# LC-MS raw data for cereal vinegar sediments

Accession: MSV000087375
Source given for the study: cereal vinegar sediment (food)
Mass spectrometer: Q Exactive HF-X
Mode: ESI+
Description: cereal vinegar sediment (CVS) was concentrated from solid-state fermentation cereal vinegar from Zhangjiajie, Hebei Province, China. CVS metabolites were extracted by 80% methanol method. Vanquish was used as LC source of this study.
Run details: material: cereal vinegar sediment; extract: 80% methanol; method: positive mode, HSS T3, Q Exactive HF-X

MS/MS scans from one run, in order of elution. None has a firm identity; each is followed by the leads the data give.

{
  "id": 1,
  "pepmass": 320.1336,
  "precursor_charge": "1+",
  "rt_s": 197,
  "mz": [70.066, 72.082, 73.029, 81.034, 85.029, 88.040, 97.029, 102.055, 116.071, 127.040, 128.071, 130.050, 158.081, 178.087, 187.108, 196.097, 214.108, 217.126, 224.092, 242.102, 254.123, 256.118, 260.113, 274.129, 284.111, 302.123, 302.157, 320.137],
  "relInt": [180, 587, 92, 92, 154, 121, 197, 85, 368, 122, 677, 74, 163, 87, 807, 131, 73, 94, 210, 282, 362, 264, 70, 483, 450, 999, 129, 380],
  "ion": ["C4H8N+", "C4H10N+", "C3H5O2+", "C5H5O+", "C4H5O2+", "C3H6NO2+", "C5H5O2+", "C4H8NO2+", "C5H10NO2+", "C6H7O3+", "C6H10NO2+", "C5H8NO3+", "C7H12NO3+", "C10H12NO2+", "", "C10H14NO3+", "C10H16NO4+", "", "C11H14NO4+ (loss of C2H8O4)", "", "", "", "", "C12H20NO6+ (loss of CH2O2)", "", "", "", "C13H22NO8+ precursor"]
}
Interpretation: Ion C13H22NO8+, likely [M+H]+ of C13H21NO8; structure open. Class: Carboxylic acids and derivatives.

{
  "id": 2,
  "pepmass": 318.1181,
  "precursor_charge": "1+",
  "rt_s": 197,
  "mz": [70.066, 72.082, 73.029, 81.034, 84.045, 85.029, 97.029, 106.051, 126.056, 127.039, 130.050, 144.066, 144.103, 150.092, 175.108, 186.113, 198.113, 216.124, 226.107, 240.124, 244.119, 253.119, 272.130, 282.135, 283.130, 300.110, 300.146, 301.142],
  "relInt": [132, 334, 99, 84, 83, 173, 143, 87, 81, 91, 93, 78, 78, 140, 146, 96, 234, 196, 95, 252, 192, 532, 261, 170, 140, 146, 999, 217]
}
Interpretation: Best ion formula, uncertain: C13H20NO8+.

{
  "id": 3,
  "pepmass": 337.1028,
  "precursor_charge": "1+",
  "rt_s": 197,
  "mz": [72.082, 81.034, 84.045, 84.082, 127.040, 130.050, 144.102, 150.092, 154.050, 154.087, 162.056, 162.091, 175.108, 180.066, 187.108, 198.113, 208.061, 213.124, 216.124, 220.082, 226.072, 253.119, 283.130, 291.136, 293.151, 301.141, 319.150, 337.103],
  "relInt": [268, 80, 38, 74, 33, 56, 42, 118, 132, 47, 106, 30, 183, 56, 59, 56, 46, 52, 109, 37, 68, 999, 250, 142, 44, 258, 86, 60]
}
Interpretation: Formula candidates: C15H17N2O7+ 0.86. The first would be C15H16N2O7 as [M+H]+. If C15H17N2O7+: assigned ions: 253.119 C12H17N2O4+, 226.072 C10H12NO5+, 208.061 C10H10NO4+, 180.066 C9H10NO3+, 162.056 C9H8NO2+, 154.087 C8H12NO2+, 154.050 C7H8NO3+, 150.092 C9H12NO+, 130.050 C5H8NO3+, 84.082 C5H10N+, 81.034 C5H5O+, 72.082 C4H10N+.

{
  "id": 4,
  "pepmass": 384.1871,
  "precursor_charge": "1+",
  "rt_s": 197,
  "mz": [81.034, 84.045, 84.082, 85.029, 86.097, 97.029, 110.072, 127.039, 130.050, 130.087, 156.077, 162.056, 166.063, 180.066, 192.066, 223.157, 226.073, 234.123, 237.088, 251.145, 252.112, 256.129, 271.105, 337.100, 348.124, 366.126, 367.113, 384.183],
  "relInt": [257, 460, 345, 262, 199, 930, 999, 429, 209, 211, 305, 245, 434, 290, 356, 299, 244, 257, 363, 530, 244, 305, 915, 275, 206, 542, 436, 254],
  "ion": ["C5H5O+", "C4H6NO+", "C5H10N+", "C4H5O2+", "C5H12N+", "C5H5O2+", "C5H8N3+", "C6H7O3+", "C5H8NO3+", "C6H12NO2+", "C6H10N3O2+", "C9H8NO2+", "C7H8N3O2+", "C9H10NO3+", "C10H10NO3+", "C11H19N4O+", "C10H12NO5+", "", "C11H13N2O4+", "", "C12H16N2O4+•", "C11H18N3O4+", "C10H15N4O5+", "", "", "", "", ""]
}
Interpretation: Best ion formula, uncertain: C16H26N5O6+.

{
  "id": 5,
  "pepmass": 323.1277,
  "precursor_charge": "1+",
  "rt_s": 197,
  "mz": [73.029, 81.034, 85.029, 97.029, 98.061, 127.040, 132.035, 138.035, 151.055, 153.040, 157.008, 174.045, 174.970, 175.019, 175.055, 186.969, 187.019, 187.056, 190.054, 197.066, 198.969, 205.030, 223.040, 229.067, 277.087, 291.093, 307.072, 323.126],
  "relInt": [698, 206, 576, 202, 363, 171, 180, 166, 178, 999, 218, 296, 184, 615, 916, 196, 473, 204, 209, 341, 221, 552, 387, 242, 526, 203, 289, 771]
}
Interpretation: Losses from the precursor: C2H6O to 277.087. Fragments with one fitting formula: 127.040 C6H7O3+, 98.061 C5H8NO+, 97.029 C5H5O2+, 85.029 C4H5O2+, 81.034 C5H5O+, 73.029 C3H5O2+.

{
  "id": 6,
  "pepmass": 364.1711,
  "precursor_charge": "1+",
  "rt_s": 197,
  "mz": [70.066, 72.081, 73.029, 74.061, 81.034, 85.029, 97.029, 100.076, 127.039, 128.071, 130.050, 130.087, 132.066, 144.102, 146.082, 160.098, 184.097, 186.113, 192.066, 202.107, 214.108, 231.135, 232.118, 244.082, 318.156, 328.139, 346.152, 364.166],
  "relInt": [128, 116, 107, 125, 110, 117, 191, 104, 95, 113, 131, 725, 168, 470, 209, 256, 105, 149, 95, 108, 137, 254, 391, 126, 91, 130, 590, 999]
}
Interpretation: Fragments with one fitting formula: 160.098 C7H14NO3+, 146.082 C6H12NO3+, 144.102 C7H14NO2+, 132.066 C5H10NO3+, 130.087 C6H12NO2+, 130.050 C5H8NO3+, 100.076 C5H10NO+, 97.029 C5H5O2+, 85.029 C4H5O2+, 81.034 C5H5O+, 74.061 C3H8NO+, 73.029 C3H5O2+, 72.081 C4H10N+, 70.066 C4H8N+. Commonly read as 70.066 (proline immonium), though other structures fit.

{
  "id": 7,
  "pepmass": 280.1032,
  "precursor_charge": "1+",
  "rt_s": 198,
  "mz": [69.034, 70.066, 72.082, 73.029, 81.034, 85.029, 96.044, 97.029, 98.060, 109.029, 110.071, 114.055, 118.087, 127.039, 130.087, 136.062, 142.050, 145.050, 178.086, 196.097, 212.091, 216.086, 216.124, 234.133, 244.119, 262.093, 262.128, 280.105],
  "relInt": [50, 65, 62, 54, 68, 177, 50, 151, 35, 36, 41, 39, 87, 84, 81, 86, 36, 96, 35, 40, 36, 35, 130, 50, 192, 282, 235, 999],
  "ion": ["C4H5O+", "C4H8N+", "C4H10N+", "C3H5O2+", "C5H5O+", "C4H5O2+", "C5H6NO+", "C5H5O2+", "C5H8NO+", "C6H5O2+", "", "C5H8NO2+", "C5H12NO2+", "C6H7O3+", "C6H12NO2+", "C4H10NO4+", "C6H8NO3+", "C6H9O4+", "", "", "", "", "", "", "", "C10H16NO7+ (loss of H2O)", "", "C10H18NO8+ precursor"]
}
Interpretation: Best ion formula, uncertain: C10H18NO8+. This ion alone may not settle the call.

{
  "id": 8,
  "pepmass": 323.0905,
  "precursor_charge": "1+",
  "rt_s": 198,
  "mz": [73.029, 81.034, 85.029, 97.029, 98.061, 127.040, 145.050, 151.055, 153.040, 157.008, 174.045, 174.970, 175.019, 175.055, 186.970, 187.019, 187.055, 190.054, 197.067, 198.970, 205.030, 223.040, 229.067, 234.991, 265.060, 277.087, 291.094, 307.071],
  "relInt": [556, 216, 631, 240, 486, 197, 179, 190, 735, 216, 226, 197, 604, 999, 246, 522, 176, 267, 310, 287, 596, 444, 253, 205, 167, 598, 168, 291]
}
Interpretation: Reads as metal adduct ion.

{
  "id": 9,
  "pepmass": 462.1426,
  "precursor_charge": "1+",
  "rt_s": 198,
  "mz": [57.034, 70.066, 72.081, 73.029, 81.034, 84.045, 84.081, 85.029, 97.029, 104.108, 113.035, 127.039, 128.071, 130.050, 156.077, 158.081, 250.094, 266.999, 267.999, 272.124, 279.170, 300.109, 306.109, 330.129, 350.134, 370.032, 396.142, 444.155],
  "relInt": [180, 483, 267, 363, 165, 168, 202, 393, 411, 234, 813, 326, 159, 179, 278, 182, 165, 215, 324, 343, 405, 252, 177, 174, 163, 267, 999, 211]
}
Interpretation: Fragments with one fitting formula: 156.077 C6H10N3O2+, 130.050 C5H8NO3+, 128.071 C6H10NO2+, 113.035 C4H5N2O2+, 104.108 C5H14NO+, 97.029 C5H5O2+, 85.029 C4H5O2+, 84.081 C5H10N+, 84.045 C4H6NO+, 81.034 C5H5O+, 73.029 C3H5O2+, 72.081 C4H10N+, 70.066 C4H8N+, 57.034 C3H5O+. Commonly read as 104.108 (choline), 84.081 (lysine or pipecolate immonium), 84.045 (glutamate or glutamine fragment), though other structures fit.

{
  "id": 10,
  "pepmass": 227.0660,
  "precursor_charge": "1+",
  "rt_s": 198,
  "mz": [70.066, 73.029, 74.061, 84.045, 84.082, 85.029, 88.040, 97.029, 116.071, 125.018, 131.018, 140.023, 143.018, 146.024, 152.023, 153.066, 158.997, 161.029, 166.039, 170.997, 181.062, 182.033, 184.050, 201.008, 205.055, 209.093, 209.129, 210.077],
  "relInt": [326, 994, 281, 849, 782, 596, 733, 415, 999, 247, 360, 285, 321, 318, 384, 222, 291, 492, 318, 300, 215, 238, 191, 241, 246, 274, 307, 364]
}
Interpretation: Best ion formula, uncertain: C9H11N2O5+.

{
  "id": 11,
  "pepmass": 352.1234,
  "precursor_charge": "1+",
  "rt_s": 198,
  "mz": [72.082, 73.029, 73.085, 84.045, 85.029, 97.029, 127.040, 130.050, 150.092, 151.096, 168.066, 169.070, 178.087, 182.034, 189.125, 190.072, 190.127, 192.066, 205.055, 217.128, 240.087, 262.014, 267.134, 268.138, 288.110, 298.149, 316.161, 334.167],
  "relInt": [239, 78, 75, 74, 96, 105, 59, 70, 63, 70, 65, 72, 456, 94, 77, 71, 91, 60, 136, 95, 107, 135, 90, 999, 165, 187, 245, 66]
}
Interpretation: Best ion formula, uncertain: C13H22NO10+.

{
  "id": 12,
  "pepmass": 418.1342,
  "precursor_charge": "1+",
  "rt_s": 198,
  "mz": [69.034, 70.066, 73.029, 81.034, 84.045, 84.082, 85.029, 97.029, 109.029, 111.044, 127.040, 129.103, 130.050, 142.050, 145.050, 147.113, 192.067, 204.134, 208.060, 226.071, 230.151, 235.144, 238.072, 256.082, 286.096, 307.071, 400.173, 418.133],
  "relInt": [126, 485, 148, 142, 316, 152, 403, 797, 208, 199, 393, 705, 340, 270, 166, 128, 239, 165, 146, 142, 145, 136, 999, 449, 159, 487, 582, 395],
  "ion": ["C4H5O+", "C4H8N+", "C3H5O2+", "C5H5O+", "C4H6NO+", "C5H10N+", "C4H5O2+", "C5H5O2+", "C6H5O2+", "C6H7O2+", "C6H7O3+", "", "C5H8NO3+", "C6H8NO3+", "C6H9O4+", "", "C10H10NO3+", "", "", "C10H12NO5+", "", "", "C11H12NO5+", "C11H14NO6+", "", "C14H13NO7+•", "", "C17H24NO11+ precursor"]
}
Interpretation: Best ion formula, uncertain: C17H24NO11+. This ion alone may not settle the call.

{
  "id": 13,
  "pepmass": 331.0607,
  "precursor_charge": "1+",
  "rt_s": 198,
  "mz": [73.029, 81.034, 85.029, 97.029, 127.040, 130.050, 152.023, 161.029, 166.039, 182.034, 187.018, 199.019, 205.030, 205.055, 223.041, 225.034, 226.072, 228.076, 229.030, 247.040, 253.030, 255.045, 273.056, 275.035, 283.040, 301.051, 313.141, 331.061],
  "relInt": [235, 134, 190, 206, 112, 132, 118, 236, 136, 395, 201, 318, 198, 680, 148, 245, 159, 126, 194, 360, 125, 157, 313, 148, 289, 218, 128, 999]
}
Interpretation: Probably not a sample metabolite as such: calcium adduct ion, CaC14H15N2O5+.

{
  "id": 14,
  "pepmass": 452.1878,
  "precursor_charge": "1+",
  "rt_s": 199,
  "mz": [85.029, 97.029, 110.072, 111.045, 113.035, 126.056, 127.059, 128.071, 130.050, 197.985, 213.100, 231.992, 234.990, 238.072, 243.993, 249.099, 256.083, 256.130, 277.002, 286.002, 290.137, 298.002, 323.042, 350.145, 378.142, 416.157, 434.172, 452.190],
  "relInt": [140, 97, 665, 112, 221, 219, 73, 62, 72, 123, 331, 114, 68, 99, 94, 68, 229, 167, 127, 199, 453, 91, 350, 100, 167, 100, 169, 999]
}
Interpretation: Losses from the precursor: C6H10O5 to 290.137. Fragments with one fitting formula: 130.050 C5H8NO3+, 128.071 C6H10NO2+, 126.056 C6H8NO2+, 113.035 C4H5N2O2+, 111.045 C6H7O2+, 110.072 C5H8N3+, 97.029 C5H5O2+, 85.029 C4H5O2+. Commonly read as 110.072 (histidine immonium), though other structures fit.

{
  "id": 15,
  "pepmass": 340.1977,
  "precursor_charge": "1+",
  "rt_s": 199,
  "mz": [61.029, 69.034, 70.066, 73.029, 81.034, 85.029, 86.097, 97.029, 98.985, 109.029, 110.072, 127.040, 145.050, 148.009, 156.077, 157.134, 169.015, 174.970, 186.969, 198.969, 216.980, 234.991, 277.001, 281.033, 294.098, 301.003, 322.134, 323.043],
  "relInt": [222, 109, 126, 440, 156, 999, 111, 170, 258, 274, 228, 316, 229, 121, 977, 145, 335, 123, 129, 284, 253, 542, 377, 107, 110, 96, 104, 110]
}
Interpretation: Fragments with one fitting formula: 157.134 C8H17N2O+, 156.077 C6H10N3O2+, 127.040 C6H7O3+, 110.072 C5H8N3+, 109.029 C6H5O2+, 97.029 C5H5O2+, 86.097 C5H12N+, 85.029 C4H5O2+, 81.034 C5H5O+, 73.029 C3H5O2+, 70.066 C4H8N+, 69.034 C4H5O+, 61.029 C2H5O2+. Commonly read as 110.072 (histidine immonium), though other structures fit.

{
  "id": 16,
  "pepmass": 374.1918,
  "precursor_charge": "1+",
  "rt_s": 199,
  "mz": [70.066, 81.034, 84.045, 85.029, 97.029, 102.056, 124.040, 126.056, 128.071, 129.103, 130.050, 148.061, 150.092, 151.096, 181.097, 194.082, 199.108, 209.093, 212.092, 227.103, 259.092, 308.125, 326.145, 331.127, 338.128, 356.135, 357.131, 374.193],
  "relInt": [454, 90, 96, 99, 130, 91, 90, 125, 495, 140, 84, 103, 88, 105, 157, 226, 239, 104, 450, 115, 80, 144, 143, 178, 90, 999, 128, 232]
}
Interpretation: Fragments with one fitting formula: 150.092 C9H12NO+, 130.050 C5H8NO3+, 129.103 C6H13N2O+, 128.071 C6H10NO2+, 126.056 C6H8NO2+, 124.040 C6H6NO2+, 102.056 C4H8NO2+, 97.029 C5H5O2+, 85.029 C4H5O2+, 84.045 C4H6NO+, 81.034 C5H5O+, 70.066 C4H8N+. Commonly read as 70.066 (proline immonium), though other structures fit.

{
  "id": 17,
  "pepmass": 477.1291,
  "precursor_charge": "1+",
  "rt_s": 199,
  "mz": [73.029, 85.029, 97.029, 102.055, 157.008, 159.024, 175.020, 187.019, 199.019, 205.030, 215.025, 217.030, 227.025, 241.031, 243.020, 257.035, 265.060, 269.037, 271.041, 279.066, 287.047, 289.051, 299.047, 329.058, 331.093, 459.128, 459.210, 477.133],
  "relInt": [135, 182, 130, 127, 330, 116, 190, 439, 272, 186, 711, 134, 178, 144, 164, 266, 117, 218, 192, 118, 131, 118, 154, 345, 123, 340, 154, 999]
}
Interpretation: Fragments with one fitting formula: 102.055 C4H8NO2+, 97.029 C5H5O2+, 85.029 C4H5O2+, 73.029 C3H5O2+.

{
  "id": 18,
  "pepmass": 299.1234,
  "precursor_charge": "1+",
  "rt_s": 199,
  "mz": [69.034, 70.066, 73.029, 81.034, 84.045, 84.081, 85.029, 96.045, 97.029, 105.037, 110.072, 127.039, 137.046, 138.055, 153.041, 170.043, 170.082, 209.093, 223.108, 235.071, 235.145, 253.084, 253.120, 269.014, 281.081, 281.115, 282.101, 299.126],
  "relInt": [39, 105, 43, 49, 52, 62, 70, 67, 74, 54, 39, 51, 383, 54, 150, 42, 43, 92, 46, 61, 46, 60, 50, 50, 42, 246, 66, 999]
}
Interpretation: Losses from the precursor: H2O to 281.115, CH2O2 to 253.120, C5H7NO3 to 170.082, C8H13NO5 to 96.045. Fragments with one fitting formula: 170.082 C8H12NO3+, 138.055 C7H8NO2+, 137.046 C5H5N4O+, 127.039 C6H7O3+, 110.072 C5H8N3+, 97.029 C5H5O2+, 96.045 C5H6NO+, 85.029 C4H5O2+, 84.081 C5H10N+, 84.045 C4H6NO+, 81.034 C5H5O+, 73.029 C3H5O2+, 70.066 C4H8N+, 69.034 C4H5O+. Commonly read as 84.081 (lysine or pipecolate immonium), 70.066 (proline immonium), though other structures fit.

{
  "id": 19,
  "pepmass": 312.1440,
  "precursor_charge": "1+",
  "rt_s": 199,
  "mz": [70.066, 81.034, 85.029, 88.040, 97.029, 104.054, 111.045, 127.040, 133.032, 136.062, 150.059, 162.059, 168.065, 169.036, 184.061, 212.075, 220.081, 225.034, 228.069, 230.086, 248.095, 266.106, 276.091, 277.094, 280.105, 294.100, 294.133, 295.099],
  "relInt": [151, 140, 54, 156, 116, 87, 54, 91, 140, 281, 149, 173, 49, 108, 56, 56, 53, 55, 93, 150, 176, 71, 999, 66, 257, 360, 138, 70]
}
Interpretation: Fragments with one fitting formula: 136.062 C5H6N5+, 127.040 C6H7O3+, 111.045 C6H7O2+, 97.029 C5H5O2+, 88.040 C3H6NO2+, 85.029 C4H5O2+, 81.034 C5H5O+, 70.066 C4H8N+. Commonly read as 136.062 (protonated adenine), 70.066 (proline immonium), though other structures fit.
